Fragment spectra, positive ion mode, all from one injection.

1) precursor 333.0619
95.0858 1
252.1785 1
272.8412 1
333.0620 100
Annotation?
The ion is C12H14N4NaO4S+. This ion alone may not settle the call. Observed at 217 s.

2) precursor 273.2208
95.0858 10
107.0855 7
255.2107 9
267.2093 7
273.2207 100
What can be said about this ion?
Precursor loses H2O to 255.2107. Assigned ions: 255.2107 C19H27+, 107.0855 C8H11+, 95.0858 C7H11+. C19H29O+; most likely C19H28O as [M+H]+. No structure assigned. Observed at 256 s.
Possible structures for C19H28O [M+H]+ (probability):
  5a-Androst-3-en-17-one, CC12CCC3C(CCC4C=CCCC43C)C1CCC2=O, p=0.31
  CC1CCC2C(=CCC3C2CCC2(C)C(=O)CCC32)C1, p=0.07
  CC12CCC3C(CC=C4CCCCC43C)C1CCC2=O, p=0.03
  not listed, p=0.59

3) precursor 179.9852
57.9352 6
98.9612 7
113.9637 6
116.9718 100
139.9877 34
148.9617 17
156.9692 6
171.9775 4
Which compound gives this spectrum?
Probably not a sample metabolite as such: iron adduct ion, FeC5H6N3O+. Observed at 546 s.

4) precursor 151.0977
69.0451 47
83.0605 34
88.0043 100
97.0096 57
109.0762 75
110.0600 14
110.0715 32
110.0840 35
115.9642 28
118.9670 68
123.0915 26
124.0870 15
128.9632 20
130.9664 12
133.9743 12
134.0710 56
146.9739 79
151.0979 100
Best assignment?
Precursor loses NH3 to 134.0710, HCN to 124.0870. Fragment formulas: 134.0710 C7H8N3+, 109.0762 C6H9N2+, 83.0605 C4H7N2+, 69.0451 C3H5N2+. Best ion formula, uncertain: C7H11N4+. Observed at 712 s.

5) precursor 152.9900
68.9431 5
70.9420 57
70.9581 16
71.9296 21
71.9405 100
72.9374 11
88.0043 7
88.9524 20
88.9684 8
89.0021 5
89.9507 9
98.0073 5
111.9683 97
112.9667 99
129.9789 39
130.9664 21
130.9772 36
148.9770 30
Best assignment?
Likely inorganic or metal-containing ion. Observed at 714 s.

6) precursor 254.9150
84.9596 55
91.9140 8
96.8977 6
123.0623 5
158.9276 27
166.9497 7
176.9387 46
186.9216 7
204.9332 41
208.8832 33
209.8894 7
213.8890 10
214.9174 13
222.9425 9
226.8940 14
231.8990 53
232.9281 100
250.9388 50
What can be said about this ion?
Likely inorganic or metal-containing ion. Observed at 721 s.

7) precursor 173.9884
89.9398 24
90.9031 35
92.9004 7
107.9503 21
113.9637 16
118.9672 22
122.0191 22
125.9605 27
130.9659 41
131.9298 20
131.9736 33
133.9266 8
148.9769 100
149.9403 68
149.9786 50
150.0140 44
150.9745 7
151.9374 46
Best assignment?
Likely inorganic or metal-containing ion. Observed at 732 s.

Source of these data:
Species: Rattus norvegicus
Mass spectrometer: Q Exactive
Sample: material: cecum; method: C18 reverse phase, positive mode, Q Exactive; extract: 50% MeOH; setting: site MI
Study: CMI - SEED - Cecum Metabolomics
